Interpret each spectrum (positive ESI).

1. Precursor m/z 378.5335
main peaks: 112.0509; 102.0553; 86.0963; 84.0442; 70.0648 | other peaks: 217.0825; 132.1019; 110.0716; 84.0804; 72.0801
Fragments with one fitting formula: 132.1019 C6H14NO2+, 102.0553 C4H8NO2+, 86.0963 C5H12N+, 84.0804 C5H10N+, 84.0442 C4H6NO+, 72.0801 C4H10N+, 70.0648 C4H8N+. Retention time: 381 s.

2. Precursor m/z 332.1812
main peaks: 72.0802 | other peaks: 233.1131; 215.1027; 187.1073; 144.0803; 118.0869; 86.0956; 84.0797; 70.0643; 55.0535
[M+H]+ of C14H25N3O6; a weak lead is Val-Asp-Val, CC(C)C(N)C(=O)NC(CC(=O)O)C(=O)NC(C(=O)O)C(C)C or something close to it. Retention time: 380 s.
Structure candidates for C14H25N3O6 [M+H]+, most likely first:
  Val-Asp-Val, CC(C)C(N)C(=O)NC(CC(=O)O)C(=O)NC(C(=O)O)C(C)C (60%)
  something else (40%)
Peaks:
  55.0535 C4H7+
  70.0643 C4H8N+
  72.0802 C4H10N+
  86.0956 C5H12N+
  118.0869 C5H12NO2+
  144.0803 C10H10N+
  187.1073 C8H15N2O3+
  215.1027 C9H15N2O4+
  233.1131 C9H17N2O5+ (C5H9NO lost)

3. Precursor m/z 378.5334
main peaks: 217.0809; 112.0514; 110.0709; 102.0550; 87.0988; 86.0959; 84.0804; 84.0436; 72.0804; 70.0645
Fragments with one fitting formula: 110.0709 C5H8N3+, 102.0550 C4H8NO2+, 86.0959 C5H12N+, 84.0804 C5H10N+, 72.0804 C4H10N+, 70.0645 C4H8N+. Retention time: 380 s.

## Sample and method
Sample origin: Pseudomonas aeruginosa
MS platform: timsTOF Pro
Preparation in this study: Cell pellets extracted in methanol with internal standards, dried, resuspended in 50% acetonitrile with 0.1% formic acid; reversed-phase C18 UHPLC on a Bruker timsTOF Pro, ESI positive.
Material: bacterial cell pellet
Extract: methanol
Method: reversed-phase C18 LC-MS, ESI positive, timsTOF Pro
Time: grown to OD600 about 2
Medium: LB medium
Strain: isolate ESP088
Study: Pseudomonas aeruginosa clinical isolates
